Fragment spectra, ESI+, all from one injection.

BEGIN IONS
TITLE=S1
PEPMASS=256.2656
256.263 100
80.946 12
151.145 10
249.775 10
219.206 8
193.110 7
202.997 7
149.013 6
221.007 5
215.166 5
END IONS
Ion formula probably C16H34NO+. This scan alone may not settle the call. tR 9.5 min.

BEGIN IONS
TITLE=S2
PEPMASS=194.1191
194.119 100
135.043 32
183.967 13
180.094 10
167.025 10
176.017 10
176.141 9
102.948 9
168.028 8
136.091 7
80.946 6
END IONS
Ion formula probably C11H16NO2+. This scan alone may not settle the call. tR 9.1 min.

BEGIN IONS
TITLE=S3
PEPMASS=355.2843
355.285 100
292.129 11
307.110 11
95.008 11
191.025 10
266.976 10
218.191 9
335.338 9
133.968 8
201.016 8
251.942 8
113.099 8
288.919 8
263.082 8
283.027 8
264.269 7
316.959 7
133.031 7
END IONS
Composition C21H39O4+; not identified further. This scan alone may not settle the call. tR 9.2 min.

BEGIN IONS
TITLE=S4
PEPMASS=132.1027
86.096 100 C5H12N+ loss of CH2O2
132.103 99 C6H14NO2+ precursor
87.099 11
112.028 7
97.010 5
END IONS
[M+H]+ of C6H13NO2; a weak lead is Leucine, CC(C)CC(N)C(=O)O or something close to it. Likely class: Carboxylic acids and derivatives. This scan alone may not settle the call. tR 8.9 min.
Possible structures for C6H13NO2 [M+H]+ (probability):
  Leucine, CC(C)CC(N)C(=O)O 0.57
  Isoleucine, CCC(C)C(N)C(=O)O 0.06
  other 0.37

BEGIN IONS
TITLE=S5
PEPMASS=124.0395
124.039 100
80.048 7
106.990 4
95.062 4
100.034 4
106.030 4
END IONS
Ion C6H6NO2+, likely [M+H]+ of C6H5NO2; structure open. tR 9.1 min.

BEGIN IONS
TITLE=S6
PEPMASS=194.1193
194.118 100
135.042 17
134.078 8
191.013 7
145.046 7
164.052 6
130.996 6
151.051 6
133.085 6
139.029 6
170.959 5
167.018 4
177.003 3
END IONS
Ion formula probably C11H16NO2+. This scan alone may not settle the call. tR 8.6 min.

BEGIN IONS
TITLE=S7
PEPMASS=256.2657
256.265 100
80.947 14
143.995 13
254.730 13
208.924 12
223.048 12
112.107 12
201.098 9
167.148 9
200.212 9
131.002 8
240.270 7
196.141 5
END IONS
Ion formula probably C16H34NO+. This scan alone may not settle the call. tR 9.6 min.

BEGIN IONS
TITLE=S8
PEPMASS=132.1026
86.095 100 C5H12N+ loss of CH2O2
132.103 98 C6H14NO2+ precursor
87.097 7
121.009 4
85.943 3
END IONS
Ion C6H14NO2+, likely [M+H]+ of C6H13NO2; structure open. Likely class: Carboxylic acids and derivatives. This scan alone may not settle the call. tR 9.3 min.
Possible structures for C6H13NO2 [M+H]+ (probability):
  Leucine, CC(C)CC(N)C(=O)O 0.41
  Isoleucine, CCC(C)C(N)C(=O)O 0.08
  other 0.51

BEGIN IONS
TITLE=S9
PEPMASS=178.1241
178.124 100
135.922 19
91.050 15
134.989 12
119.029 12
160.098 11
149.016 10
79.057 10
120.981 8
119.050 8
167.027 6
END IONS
Composition C11H16NO+; not identified further. This scan alone may not settle the call. tR 9.3 min.

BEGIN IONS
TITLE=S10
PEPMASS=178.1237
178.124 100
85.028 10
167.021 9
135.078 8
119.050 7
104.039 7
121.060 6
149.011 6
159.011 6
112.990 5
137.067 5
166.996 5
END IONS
Ion formula probably C11H16NO+. This scan alone may not settle the call. tR 9.3 min.

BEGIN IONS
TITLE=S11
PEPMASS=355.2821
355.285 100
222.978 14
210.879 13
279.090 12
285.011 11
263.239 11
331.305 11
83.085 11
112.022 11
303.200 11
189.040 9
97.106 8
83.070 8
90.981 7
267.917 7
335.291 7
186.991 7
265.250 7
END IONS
Composition C21H39O4+; not identified further. This scan alone may not settle the call. tR 9.3 min.

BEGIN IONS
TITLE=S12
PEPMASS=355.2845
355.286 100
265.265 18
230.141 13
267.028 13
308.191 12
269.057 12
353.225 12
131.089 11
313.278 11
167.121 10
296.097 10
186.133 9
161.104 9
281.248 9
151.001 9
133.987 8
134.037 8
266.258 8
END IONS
Composition C21H39O4+; not identified further. This scan alone may not settle the call. tR 9.3 min.

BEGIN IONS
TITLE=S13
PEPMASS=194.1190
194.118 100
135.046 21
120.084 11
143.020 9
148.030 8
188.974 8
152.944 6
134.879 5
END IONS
Composition C11H16NO2+; not identified further. This scan alone may not settle the call. tR 9.7 min.

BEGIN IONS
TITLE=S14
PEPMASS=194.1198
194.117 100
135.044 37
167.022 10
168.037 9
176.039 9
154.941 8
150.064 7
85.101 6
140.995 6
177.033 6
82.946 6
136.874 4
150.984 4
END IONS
Composition C11H16NO2+; not identified further. This scan alone may not settle the call. tR 9.7 min.

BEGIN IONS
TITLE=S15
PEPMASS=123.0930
123.094 100 C5H16OP+ precursor
107.060 23 C4H12OP+ loss of CH4
113.966 22
END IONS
Ion formula probably C5H16OP+. Possibly formed in the source. tR 9.7 min.

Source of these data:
Instrument: maXis
Study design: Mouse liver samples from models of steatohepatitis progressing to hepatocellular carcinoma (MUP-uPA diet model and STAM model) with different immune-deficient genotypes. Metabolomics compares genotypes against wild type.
Run details: run type: blank
Dataset: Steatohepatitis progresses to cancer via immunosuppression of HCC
Keywords: HCC, NAFLD, NASH
